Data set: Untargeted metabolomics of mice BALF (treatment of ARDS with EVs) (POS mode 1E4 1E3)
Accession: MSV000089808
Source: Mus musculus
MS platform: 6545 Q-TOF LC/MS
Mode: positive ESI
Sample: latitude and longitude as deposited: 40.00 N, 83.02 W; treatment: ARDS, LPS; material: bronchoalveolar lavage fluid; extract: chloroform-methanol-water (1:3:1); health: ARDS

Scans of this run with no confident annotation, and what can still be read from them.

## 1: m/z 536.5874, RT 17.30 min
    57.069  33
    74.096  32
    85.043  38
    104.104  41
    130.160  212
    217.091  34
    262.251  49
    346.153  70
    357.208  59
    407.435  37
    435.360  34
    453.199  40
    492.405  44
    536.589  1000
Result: Unknown.

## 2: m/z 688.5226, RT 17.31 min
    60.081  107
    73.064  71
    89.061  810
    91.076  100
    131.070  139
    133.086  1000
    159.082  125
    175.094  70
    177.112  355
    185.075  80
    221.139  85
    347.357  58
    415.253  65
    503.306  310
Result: C34H74NO12+; most likely C34H70O12 as [M+NH4]+. No structure assigned. Class: Organooxygen compounds.
Ranked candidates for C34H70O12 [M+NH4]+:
  36% CCCCCCCCCCCCOCCOCCOCCOCCOCCOCCOCCOCCOCCOCCOCCO
  4% CCCCCCCCCCC(C)OCCOCCOCCOCCOCCOCCOCCOCCOCCOCCOCCO (in silico)
  60% something else
Annotated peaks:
  m/z 503.306 C22H47O12+ (loss of C12H27N)
  m/z 415.253 C18H39O10+
  m/z 221.139 C10H21O5+
  m/z 177.112 C8H17O4+
  m/z 133.086 C6H13O3+
  m/z 131.070 C6H11O3+
  m/z 91.076 C4H11O2+
  m/z 89.061 C4H9O2+
  m/z 73.064 C4H9O+

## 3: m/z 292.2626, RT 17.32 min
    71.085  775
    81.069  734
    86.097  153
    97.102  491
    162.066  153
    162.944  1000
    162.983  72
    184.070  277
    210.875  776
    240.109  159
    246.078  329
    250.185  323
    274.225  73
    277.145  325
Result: Best ion formula, uncertain: C19H34NO+. This scan alone may not settle the call. Some main peaks are unassigned, so the spectrum may be mixed.
